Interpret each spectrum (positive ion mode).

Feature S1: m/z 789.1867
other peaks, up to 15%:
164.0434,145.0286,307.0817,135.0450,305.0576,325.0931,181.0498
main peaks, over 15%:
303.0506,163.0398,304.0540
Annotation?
Fragments: 303.0506 C15H11O7+, 163.0398 C9H7O3+, 145.0286 C9H5O2+. [M+H]+ of C36H36O20; a weak lead is O=C(C=Cc1ccc(O)c(O)c1)OCC1OC(Oc2c(-c3ccc(O)c(O)c3)oc3cc(O)cc(O)c3c2=O)C(OC2OC(CO)C(O)C(O)C2O)C(O)C1O or something close to it. Likely class: Flavonoids. Estimated probability 0.52.
Ranked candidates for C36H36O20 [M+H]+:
quercetin 3-O-[(6-O-caffeoyl-glucosyl)-(1->2)-glucoside], O=C(C=Cc1ccc(O)c(O)c1)OCC1OC(OC2C(Oc3c(-c4ccc(O)c(O)c4)oc4cc(O)cc(O)c4c3=O)OC(CO)C(O)C2O)C(O)C(O)C1O 6%
O=C(C=Cc1ccc(O)c(O)c1)OCC1OC(Oc2cc(-c3oc4cc(O)cc(O)c4c(=O)c3OC3OC(CO)C(O)C(O)C3O)ccc2O)C(O)C(O)C1O 4%
O=C(C=Cc1ccc(O)c(O)c1)OCC1OC(Oc2c(-c3ccc(O)c(O)c3)oc3cc(O)cc(O)c3c2=O)C(OC2OC(CO)C(O)C(O)C2O)C(O)C1O 3%
none of these 87%

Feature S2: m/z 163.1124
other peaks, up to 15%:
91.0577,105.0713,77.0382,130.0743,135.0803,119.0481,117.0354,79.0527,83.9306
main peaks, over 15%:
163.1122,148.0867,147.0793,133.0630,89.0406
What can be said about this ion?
Main product ions: 135.0803 C9H11O+, 105.0713 C8H9+, 77.0382 C6H5+. Likely formula C11H14O ([M+H]+, ion C11H15O+).

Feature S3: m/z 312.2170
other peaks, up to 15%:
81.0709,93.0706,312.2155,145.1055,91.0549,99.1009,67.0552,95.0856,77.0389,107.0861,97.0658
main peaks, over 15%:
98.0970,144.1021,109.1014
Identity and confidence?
Main product ions: 144.1021 C7H14NO2+, 109.1014 C8H13+, 98.0970 C6H12N+, 93.0706 C7H9+, 91.0549 C7H7+, 81.0709 C6H9+. Likely formula C17H29NO4 ([M+H]+, ion C17H30NO4+). Estimated probability 0.78.

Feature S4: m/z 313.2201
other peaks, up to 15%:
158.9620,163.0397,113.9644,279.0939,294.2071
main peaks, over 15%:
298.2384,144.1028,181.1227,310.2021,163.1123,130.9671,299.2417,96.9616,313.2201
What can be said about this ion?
Ion formula probably C17H30NO4+. The selected precursor is its M+1 isotope peak.

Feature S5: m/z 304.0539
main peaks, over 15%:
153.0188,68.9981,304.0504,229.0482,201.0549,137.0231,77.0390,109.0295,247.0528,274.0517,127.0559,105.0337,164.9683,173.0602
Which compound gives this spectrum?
Ranked ion formulas (unconfirmed): C11H9F3N3O4+, score 0.13. By mass alone: 109.0295 C6H5O2+, 77.0390 C6H5+.

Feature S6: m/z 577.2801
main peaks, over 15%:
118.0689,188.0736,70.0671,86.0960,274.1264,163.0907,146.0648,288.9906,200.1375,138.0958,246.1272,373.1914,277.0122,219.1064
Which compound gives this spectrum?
By mass alone: 86.0960 C5H12N+. Often a marker: 86.0960 (leucine or isoleucine immonium); isomers are possible.

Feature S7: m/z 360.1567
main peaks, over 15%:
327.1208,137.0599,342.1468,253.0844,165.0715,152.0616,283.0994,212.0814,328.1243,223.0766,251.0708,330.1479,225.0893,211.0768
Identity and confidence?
Ranked ion formulas (unconfirmed): C18H22N3O5+, score 0.54. If right, neutral C18H21N3O5, [M+H]+. If C18H22N3O5+: main product ions: 342.1468 C18H20N3O4+, 283.0994 C17H15O4+, 253.0844 C11H13N2O5+, 223.0766 C15H11O2+, 165.0715 C13H9+, 137.0599 C8H9O2+. Mass differences fit H2O to 342.1468, CH2O to 330.1479.

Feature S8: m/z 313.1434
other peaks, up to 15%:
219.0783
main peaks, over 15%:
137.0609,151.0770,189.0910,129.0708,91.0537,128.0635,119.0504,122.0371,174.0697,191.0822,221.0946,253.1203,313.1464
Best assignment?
Assigned ions: 189.0910 C12H13O2+, 151.0770 C9H11O2+, 137.0609 C8H9O2+. Likely formula C19H20O4 ([M+H]+, ion C19H21O4+). Estimated probability 0.82.

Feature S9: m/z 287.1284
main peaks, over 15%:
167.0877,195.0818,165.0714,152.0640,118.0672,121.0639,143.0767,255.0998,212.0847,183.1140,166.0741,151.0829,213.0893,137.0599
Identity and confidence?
Main product ions: 195.0818 C14H11O+, 167.0877 C13H11+, 165.0714 C13H9+. Likely formula C17H18O4 ([M+H]+, ion C17H19O4+).

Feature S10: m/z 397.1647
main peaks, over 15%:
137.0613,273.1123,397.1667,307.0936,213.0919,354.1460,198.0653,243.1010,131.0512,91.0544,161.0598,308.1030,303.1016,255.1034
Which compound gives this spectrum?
Peaks explained: 273.1123 C16H17O4+, 213.0919 C14H13O2+, 137.0613 C8H9O2+. Ion formula probably C23H25O6+. Estimated probability 0.60.

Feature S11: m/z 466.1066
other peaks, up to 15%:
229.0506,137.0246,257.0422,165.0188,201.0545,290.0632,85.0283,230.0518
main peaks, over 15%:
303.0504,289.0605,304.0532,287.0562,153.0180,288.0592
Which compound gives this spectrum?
The ion is C21H21O12+. Likely class: Flavonoids. The selected precursor is its M+1 isotope peak. Estimated probability 0.98.

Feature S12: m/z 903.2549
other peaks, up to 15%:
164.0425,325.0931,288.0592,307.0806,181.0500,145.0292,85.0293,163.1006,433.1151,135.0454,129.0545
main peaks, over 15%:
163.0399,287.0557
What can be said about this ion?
Fragments: 325.0931 C15H17O8+, 287.0557 C15H11O6+, 181.0500 C9H9O4+, 163.0399 C9H7O3+. [M+H]+ of C42H46O22; a weak lead is CC1OC(Oc2cc(O)c3c(=O)c(OC4OC(COC(=O)C=Cc5ccc(O)c(O)c5)C(O)C(O)C4OC4OC(C)C(O)C(O)C4O)c(-c4ccc(O)cc4)oc3c2)C(O)C(O)C1O or something close to it. Likely class: Flavonoids. Estimated probability 0.53.
Ranked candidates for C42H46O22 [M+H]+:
CC1OC(Oc2cc(O)c3c(=O)c(OC4OC(C)C(O)C(O)C4OC4OC(COC(=O)C=Cc5ccc(O)c(O)c5)C(O)C(O)C4O)c(-c4ccc(O)cc4)oc3c2)C(O)C(O)C1O 24%
CC1OC(Oc2cc(O)c3c(=O)c(OC4OC(COC(=O)C=Cc5ccc(O)c(O)c5)C(O)C(O)C4OC4OC(C)C(O)C(O)C4O)c(-c4ccc(O)cc4)oc3c2)C(O)C(O)C1O 8%
CC1OC(Oc2cc(O)c3c(=O)c(OC4OC(C)C(O)C(OC5OC(COC(=O)C=Cc6ccc(O)c(O)c6)C(O)C(O)C5O)C4O)c(-c4ccc(O)cc4)oc3c2)C(O)C(O)C1O 7%
none of these 61%

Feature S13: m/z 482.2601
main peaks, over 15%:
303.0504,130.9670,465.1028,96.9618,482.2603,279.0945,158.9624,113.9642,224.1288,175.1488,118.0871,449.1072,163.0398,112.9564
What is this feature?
The ion is C21H40NO11+. This scan alone may not settle the call. Some main peaks are unassigned, so the spectrum may be mixed.

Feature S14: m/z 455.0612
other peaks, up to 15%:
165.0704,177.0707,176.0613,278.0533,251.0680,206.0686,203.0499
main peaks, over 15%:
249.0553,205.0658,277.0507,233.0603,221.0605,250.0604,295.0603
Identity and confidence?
Fragments: 295.0603 C17H11O5+, 277.0507 C17H9O4+, 249.0553 C16H9O3+, 233.0603 C16H9O2+, 221.0605 C15H9O2+, 205.0658 C15H9O+. Likely formula C22H14O11 ([M+H]+, ion C22H15O11+). Estimated probability 0.77.

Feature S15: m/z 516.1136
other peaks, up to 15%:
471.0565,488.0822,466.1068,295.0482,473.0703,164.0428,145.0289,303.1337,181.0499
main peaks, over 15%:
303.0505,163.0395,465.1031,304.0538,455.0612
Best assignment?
Mass differences fit C2H4 to 488.0822, C2H7N to 471.0565.

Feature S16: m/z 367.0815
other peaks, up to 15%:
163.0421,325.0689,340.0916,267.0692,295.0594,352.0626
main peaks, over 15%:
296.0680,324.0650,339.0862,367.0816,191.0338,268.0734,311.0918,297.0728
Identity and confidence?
Peaks explained: 339.0862 C19H15O6+, 191.0338 C10H7O4+. Ion formula probably C20H15O7+. Estimated probability 0.70.

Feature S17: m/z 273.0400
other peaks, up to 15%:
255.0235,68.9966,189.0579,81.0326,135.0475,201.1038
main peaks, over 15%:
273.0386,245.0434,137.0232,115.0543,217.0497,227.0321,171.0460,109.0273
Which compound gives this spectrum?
Fragment formulas: 217.0497 C12H9O4+, 171.0460 C11H7O2+, 137.0232 C7H5O3+. The ion is C14H9O6+.

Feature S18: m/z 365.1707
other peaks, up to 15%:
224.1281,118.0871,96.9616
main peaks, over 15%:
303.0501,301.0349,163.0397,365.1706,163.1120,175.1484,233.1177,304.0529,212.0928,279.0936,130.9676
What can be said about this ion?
By mass alone: 118.0871 C5H12NO2+.

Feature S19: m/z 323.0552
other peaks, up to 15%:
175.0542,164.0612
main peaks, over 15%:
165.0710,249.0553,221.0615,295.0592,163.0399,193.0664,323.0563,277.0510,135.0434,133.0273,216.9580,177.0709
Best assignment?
Peaks explained: 277.0510 C17H9O4+, 249.0553 C16H9O3+, 221.0615 C15H9O2+, 193.0664 C14H9O+. Likely formula C18H10O6 ([M+H]+, ion C18H11O6+). Estimated probability 0.85.

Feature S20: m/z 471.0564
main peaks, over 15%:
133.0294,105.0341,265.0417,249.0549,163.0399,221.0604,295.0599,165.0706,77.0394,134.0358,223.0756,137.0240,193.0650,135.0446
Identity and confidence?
Likely calcium adduct ion: CaC16H19N2O12+. Estimated probability 0.51.

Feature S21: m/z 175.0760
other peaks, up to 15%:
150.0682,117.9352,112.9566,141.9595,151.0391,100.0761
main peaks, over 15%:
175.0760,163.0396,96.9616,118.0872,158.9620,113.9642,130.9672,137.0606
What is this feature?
Ion formula probably C11H11O2+. Some main peaks are unassigned, so the spectrum may be mixed.

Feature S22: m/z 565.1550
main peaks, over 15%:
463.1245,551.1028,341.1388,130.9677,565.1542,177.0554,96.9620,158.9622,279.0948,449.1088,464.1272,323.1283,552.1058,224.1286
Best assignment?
The ion is C26H29O14+. This scan alone may not settle the call.

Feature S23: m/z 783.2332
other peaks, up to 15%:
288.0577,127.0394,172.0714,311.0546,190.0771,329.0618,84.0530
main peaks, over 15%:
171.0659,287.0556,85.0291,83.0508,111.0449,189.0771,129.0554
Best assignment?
Peaks explained: 287.0556 C15H11O6+, 171.0659 C8H11O4+. [M+H]+ of C35H42O20; a weak lead is CC(=O)OC1C(C)OC(Oc2cc(O)c3c(=O)c(OC4OC(COC5OC(C)C(O)C(O)C5O)C(O)C(O)C4O)c(-c4ccc(O)cc4)oc3c2)C(O)C1O or something close to it. Likely class: Flavonoids. Estimated probability 0.52.

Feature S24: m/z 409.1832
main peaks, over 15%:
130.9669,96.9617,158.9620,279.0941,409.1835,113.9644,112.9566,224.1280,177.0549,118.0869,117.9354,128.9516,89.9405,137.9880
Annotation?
Ion formula probably C19H30NaO8+. This scan alone may not settle the call. Some main peaks are unassigned, so the spectrum may be mixed.

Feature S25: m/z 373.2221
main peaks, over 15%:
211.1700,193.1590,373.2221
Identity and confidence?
Likely formula C19H32O7 ([M+H]+, ion C19H33O7+). Likely class: Fatty Acyls. This scan alone may not settle the call. Estimated probability 0.91.
Ranked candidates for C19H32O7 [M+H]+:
CC1=CC(=O)CC(C)(C)C1CCC(C)OC1OC(CO)C(O)C(O)C1O 11%
none of these 89%

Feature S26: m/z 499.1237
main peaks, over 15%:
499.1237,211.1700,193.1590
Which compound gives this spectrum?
The ion is C25H23O11+. This scan alone may not settle the call.

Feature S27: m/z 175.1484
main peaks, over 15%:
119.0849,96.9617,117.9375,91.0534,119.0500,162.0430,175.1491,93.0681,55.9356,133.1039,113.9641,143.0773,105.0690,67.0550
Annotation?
The ion is C13H19+. Some main peaks are unassigned, so the spectrum may be mixed.

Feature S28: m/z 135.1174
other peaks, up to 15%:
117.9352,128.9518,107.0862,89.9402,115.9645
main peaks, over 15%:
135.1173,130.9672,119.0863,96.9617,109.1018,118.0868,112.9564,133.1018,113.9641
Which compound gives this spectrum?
Assigned ions: 119.0863 C9H11+, 109.1018 C8H13+, 107.0862 C8H11+. Ion formula probably C10H15+.

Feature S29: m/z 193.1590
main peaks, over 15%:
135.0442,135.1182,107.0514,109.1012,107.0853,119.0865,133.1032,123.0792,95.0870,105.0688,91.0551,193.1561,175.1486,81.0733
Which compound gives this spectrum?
Peaks explained: 135.1182 C10H15+, 109.1012 C8H13+. Likely formula C13H20O ([M+H]+, ion C13H21O+). Estimated probability 0.89.
Ranked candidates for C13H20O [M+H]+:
pseudoionone, CC(=O)C=CC=C(C)CCC=C(C)C 21%
Ionone, CC(=O)C=CC1C(C)=CCCC1(C)C 15%
1-(3-methyl-6-prop-1-en-2-ylcyclohex-2-en-1-yl)propan-2-one, C=C(C)C1CCC(C)=CC1CC(C)=O 8%
none of these 56%
